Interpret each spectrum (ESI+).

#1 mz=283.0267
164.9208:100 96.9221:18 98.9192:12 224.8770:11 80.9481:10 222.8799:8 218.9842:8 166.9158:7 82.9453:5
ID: Reads as inorganic or metal-containing ion. tR 37 s.

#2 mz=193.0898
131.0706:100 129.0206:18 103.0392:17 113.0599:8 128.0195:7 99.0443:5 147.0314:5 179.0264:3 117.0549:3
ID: C8H17O3S+; most likely C8H17O3S as [M]+. No structure assigned. tR 44 s.
Ranked candidates for C8H17O3S [M]+: 14% COC(=O)CC(O)CC[S+](C)C (in silico); 86% not listed
Peak formulas, by exact mass: m/z 99.0443 C5H7O2+ (C3H10OS lost); m/z 103.0392 C4H7O3+ (C4H10S lost); m/z 113.0599 C6H9O2+ (C2H8OS lost); m/z 131.0706 C6H11O3+ (C2H6S lost)

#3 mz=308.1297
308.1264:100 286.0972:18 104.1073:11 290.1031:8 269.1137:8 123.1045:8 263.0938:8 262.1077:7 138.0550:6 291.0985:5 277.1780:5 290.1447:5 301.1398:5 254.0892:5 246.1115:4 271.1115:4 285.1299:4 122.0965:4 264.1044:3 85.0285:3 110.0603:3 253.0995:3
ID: Low-mass fragments fit 138.0550 C7H8NO2+, 122.0965 C8H12N+, 110.0603 C6H8NO+, 104.1073 C5H14NO+, 85.0285 C4H5O2+. Possible markers: 104.1073 (choline). tR 64 s.

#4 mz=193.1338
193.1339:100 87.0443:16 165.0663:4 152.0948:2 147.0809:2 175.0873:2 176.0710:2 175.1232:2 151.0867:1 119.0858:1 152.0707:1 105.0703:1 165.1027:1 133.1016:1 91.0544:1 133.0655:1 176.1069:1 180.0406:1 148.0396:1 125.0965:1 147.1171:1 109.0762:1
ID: The ion is C11H17N2O+. tR 152 s.

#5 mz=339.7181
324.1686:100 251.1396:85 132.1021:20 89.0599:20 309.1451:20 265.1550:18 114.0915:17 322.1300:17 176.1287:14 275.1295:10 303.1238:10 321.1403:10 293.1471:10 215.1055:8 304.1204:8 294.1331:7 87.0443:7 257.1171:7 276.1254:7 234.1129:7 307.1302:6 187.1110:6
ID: Low-mass fragments fit 132.1021 C6H14NO2+, 114.0915 C6H12NO+, 89.0599 C4H9O2+, 87.0443 C4H7O2+. Possible markers: 89.0599 (polyethylene glycol unit). tR 250 s.

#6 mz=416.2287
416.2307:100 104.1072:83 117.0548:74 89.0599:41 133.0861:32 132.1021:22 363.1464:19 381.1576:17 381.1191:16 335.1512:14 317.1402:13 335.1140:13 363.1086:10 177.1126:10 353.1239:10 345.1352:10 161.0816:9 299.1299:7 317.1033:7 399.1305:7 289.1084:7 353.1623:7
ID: Low-mass fragments fit 161.0816 C7H13O4+, 133.0861 C6H13O3+, 132.1021 C6H14NO2+, 117.0548 C5H9O3+, 104.1072 C5H14NO+, 89.0599 C4H9O2+. Possible markers: 133.0861 (polyethylene glycol unit), 104.1072 (choline), 89.0599 (polyethylene glycol unit). Formula candidates: C20H34NO8+ (score 0.43, explains 48%). tR 265 s.

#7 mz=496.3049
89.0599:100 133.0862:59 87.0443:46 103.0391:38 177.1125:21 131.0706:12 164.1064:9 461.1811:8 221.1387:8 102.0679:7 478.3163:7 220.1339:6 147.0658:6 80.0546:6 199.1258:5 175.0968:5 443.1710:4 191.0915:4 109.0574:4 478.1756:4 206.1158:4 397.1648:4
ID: Low-mass fragments fit 147.0658 C6H11O4+, 133.0862 C6H13O3+, 131.0706 C6H11O3+, 103.0391 C4H7O3+, 89.0599 C4H9O2+, 87.0443 C4H7O2+. Possible markers: 133.0862 (polyethylene glycol unit), 89.0599 (polyethylene glycol unit). Formula candidates: C23H47NO8P+ (score 0.42, explains 73%). tR 333 s.

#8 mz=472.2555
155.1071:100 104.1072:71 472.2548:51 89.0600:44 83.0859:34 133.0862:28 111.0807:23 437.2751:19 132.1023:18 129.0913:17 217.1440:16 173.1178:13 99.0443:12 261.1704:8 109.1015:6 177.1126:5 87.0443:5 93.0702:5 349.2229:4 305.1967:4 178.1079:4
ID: Formula candidates: C23H38NO9+ (score 0.63, explains 95%). Assuming C23H38NO9+: fragment formulas: 349.2229 C17H33O7+, 261.1704 C13H25O5+, 217.1440 C11H21O4+, 177.1126 C8H17O4+, 173.1178 C9H17O3+, 155.1071 C9H15O2+, 133.0862 C6H13O3+, 129.0913 C7H13O2+, 111.0807 C7H11O+, 109.1015 C8H13+, 99.0443 C5H7O2+, 93.0702 C7H9+, 89.0600 C4H9O2+, 87.0443 C4H7O2+, 83.0859 C6H11+. tR 340 s.

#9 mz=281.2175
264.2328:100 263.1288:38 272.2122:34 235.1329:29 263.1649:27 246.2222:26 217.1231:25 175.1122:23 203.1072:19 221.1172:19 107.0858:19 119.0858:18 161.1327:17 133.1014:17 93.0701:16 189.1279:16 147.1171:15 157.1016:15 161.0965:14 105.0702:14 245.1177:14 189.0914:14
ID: No confident match or formula. tR 345 s.

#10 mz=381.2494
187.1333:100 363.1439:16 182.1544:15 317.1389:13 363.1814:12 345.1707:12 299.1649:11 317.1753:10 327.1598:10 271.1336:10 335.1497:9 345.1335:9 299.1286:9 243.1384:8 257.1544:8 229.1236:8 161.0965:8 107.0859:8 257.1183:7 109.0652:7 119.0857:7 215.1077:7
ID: Low-mass fragments fit 119.0857 C9H11+, 109.0652 C7H9O+, 107.0859 C8H11+. tR 348 s.

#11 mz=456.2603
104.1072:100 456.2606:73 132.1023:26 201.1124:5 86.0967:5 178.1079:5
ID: Formula candidates: C23H38NO8+ (score 0.82, explains 95%). Assuming C23H38NO8+: main product ions: 201.1124 C10H17O4+, 178.1079 C7H16NO4+. tR 356 s.

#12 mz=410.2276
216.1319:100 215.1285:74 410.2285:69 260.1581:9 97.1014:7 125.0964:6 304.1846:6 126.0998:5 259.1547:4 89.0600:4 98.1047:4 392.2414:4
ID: Low-mass fragments fit 125.0964 C8H13O+, 97.1014 C7H13+. tR 381 s.

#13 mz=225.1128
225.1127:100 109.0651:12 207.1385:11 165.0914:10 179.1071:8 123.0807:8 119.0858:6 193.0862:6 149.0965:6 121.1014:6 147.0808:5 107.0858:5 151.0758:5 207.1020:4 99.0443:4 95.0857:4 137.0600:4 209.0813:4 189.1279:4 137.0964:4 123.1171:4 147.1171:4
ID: C12H17O4+; most likely C12H16O4 as [M+H]+. No structure assigned. tR 384 s.
Peak formulas, by exact mass: m/z 95.0857 C7H11+; m/z 99.0443 C5H7O2+; m/z 107.0858 C8H11+; m/z 109.0651 C7H9O+; m/z 119.0858 C9H11+; m/z 121.1014 C9H13+; m/z 123.0807 C8H11O+; m/z 123.1171 C9H15+; m/z 137.0600 C8H9O2+ (C4H8O2 lost); m/z 137.0964 C9H13O+ (C3H4O3 lost); m/z 147.0808 C10H11O+ (C2H6O3 lost); m/z 147.1171 C11H15+ (CH2O4 lost); m/z 149.0965 C10H13O+ (C2H4O3 lost); m/z 151.0758 C9H11O2+ (C3H6O2 lost); m/z 165.0914 C10H13O2+ (C2H4O2 lost); m/z 179.1071 C11H15O2+ (CH2O2 lost); m/z 193.0862 C11H13O3+ (CH4O lost); m/z 207.1020 C12H15O3+ (H2O lost); m/z 209.0813 C11H13O4+ (CH4 lost); m/z 225.1127 C12H17O4+ (precursor)

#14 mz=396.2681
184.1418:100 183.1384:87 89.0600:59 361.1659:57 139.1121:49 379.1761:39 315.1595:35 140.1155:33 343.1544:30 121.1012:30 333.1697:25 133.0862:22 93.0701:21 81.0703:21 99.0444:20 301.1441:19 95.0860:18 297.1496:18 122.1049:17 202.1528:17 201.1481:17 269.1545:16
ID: The ion is C19H39O8+. What was isolated is the M+1 isotope of that ion. tR 404 s.

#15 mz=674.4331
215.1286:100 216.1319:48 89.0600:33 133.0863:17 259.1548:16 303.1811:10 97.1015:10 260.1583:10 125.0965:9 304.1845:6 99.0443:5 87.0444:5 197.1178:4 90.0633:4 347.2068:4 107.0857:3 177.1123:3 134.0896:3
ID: C31H64NO14+; most likely C31H60O14 as [M+NH4]+. No structure assigned. tR 411 s.
Peak formulas, by exact mass: m/z 87.0444 C4H7O2+; m/z 89.0600 C4H9O2+; m/z 97.1015 C7H13+; m/z 99.0443 C5H7O2+; m/z 125.0965 C8H13O+; m/z 133.0863 C6H13O3+; m/z 197.1178 C11H17O3+; m/z 215.1286 C11H19O4+; m/z 259.1548 C13H23O5+; m/z 303.1811 C15H27O6+

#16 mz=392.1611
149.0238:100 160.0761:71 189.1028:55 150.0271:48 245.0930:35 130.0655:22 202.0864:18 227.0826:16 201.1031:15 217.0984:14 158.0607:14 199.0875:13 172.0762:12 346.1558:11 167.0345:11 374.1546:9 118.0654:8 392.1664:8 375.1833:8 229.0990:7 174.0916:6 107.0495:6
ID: C22H22N3O4+; most likely C22H21N3O4 as [M+H]+. No structure assigned. tR 411 s.
Ranked candidates for C22H21N3O4 [M+H]+: 34% N#CCCOc1ccc(C2OC(c3c[nH]c4ccccc34)C(=O)NC2CO)cc1; 66% not listed
Peak formulas, by exact mass: m/z 107.0495 C7H7O+; m/z 118.0654 C8H8N+; m/z 130.0655 C9H8N+; m/z 149.0238 C8H5O3+; m/z 158.0607 C10H8NO+; m/z 160.0761 C10H10NO+; m/z 167.0345 C8H7O4+; m/z 172.0762 C11H10NO+; m/z 174.0916 C11H12NO+; m/z 189.1028 C11H13N2O+; m/z 199.0875 C12H11N2O+; m/z 201.1031 C12H13N2O+; m/z 202.0864 C12H12NO2+; m/z 217.0984 C12H13N2O2+; m/z 227.0826 C13H11N2O2+; m/z 245.0930 C13H13N2O3+; m/z 346.1558 C21H20N3O2+ (CH2O2 lost)

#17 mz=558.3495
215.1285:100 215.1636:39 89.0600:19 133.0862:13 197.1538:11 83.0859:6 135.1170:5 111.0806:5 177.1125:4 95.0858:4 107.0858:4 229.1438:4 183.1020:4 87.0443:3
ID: C25H52NO12+; most likely C25H48O12 as [M+NH4]+. No structure assigned. tR 442 s.
Ranked candidates for C25H48O12 [M+NH4]+: 6% O=C(O)CCCCCCCC(=O)OCCOCCOCCOCCOCCOCCOCCOCCO (in silico); 4% CC=C(C)C(=O)OCCOCCOCCOCCOCCOCCOCCOCCOCCOCCO; 90% not listed
Peak formulas, by exact mass: m/z 83.0859 C6H11+; m/z 89.0600 C4H9O2+; m/z 111.0806 C7H11O+; m/z 133.0862 C6H13O3+; m/z 135.1170 C10H15+; m/z 197.1538 C12H21O2+; m/z 215.1285 C11H19O4+; m/z 215.1636 C12H23O3+

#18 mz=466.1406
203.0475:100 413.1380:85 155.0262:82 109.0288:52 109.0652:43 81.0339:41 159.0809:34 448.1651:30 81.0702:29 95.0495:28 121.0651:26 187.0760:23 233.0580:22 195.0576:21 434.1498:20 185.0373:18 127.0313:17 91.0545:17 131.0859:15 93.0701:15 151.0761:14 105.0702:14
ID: Low-mass fragments fit 151.0761 C9H11O2+, 131.0859 C10H11+, 121.0651 C8H9O+, 109.0652 C7H9O+, 109.0288 C6H5O2+, 105.0702 C8H9+, 95.0495 C6H7O+, 93.0701 C7H9+, 91.0545 C7H7+, 81.0702 C6H9+, 81.0339 C5H5O+. Possible markers: 91.0545 (benzyl or tropylium). tR 463 s.

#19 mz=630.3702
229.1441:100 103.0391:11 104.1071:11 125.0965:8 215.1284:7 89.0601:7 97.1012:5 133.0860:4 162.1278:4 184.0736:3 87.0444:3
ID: Formula candidates: C28H56NO14+ (score 0.69, explains 100%). Assuming C28H56NO14+: fragment formulas: 229.1441 C12H21O4+, 215.1284 C11H19O4+, 133.0860 C6H13O3+, 125.0965 C8H13O+, 103.0391 C4H7O3+, 97.1012 C7H13+, 89.0601 C4H9O2+. tR 491 s.

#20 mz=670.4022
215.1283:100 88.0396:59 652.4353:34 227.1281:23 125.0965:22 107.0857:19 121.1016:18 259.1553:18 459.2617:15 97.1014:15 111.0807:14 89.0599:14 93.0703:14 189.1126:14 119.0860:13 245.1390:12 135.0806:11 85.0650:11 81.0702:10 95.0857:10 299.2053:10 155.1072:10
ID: The ion is C31H60NO14+. A better scan would help confirm this. tR 499 s.
Peak formulas, by exact mass: m/z 81.0702 C6H9+; m/z 85.0650 C5H9O+; m/z 89.0599 C4H9O2+; m/z 93.0703 C7H9+; m/z 95.0857 C7H11+; m/z 97.1014 C7H13+; m/z 107.0857 C8H11+; m/z 111.0807 C7H11O+; m/z 119.0860 C9H11+; m/z 121.1016 C9H13+; m/z 125.0965 C8H13O+; m/z 135.0806 C9H11O+; m/z 155.1072 C9H15O2+; m/z 189.1126 C9H17O4+; m/z 215.1283 C11H19O4+; m/z 227.1281 C12H19O4+; m/z 245.1390 C12H21O5+; m/z 259.1553 C13H23O5+

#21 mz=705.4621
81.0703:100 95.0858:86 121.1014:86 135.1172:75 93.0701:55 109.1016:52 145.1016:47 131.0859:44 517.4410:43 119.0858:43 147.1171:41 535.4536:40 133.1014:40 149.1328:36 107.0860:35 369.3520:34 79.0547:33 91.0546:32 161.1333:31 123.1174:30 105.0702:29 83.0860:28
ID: Low-mass fragments fit 161.1333 C12H17+, 149.1328 C11H17+, 147.1171 C11H15+, 145.1016 C11H13+, 135.1172 C10H15+, 133.1014 C10H13+, 131.0859 C10H11+, 123.1174 C9H15+, 121.1014 C9H13+, 119.0858 C9H11+, 109.1016 C8H13+, 107.0860 C8H11+, 105.0702 C8H9+, 95.0858 C7H11+, 93.0701 C7H9+, 91.0546 C7H7+, 83.0860 C6H11+, 81.0703 C6H9+, 79.0547 C6H7+. Possible markers: 91.0546 (benzyl or tropylium). Formula candidates: C39H66N2O7P+ (score 0.12, explains 100%). tR 516 s.

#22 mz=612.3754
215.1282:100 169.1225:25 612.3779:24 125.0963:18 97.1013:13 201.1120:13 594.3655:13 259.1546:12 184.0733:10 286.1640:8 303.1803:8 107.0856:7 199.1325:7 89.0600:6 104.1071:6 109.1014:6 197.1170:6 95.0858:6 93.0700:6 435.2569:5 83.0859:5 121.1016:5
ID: Best ion formula, uncertain: C32H54NO10+. tR 520 s.
Peak formulas, by exact mass: m/z 83.0859 C6H11+; m/z 89.0600 C4H9O2+; m/z 93.0700 C7H9+; m/z 95.0858 C7H11+; m/z 97.1013 C7H13+; m/z 104.1071 C5H14NO+; m/z 107.0856 C8H11+; m/z 109.1014 C8H13+; m/z 121.1016 C9H13+; m/z 125.0963 C8H13O+; m/z 169.1225 C10H17O2+; m/z 184.0733 C9H12O4+•; m/z 197.1170 C11H17O3+; m/z 199.1325 C11H19O3+; m/z 201.1120 C10H17O4+; m/z 215.1282 C11H19O4+; m/z 259.1546 C13H23O5+; m/z 303.1803 C15H27O6+; m/z 594.3655 C32H52NO9+ (H2O lost); m/z 612.3779 C32H54NO10+ (precursor)

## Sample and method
Source given for the study: environmental samples
Mass spectrometer: Q Exactive
Material: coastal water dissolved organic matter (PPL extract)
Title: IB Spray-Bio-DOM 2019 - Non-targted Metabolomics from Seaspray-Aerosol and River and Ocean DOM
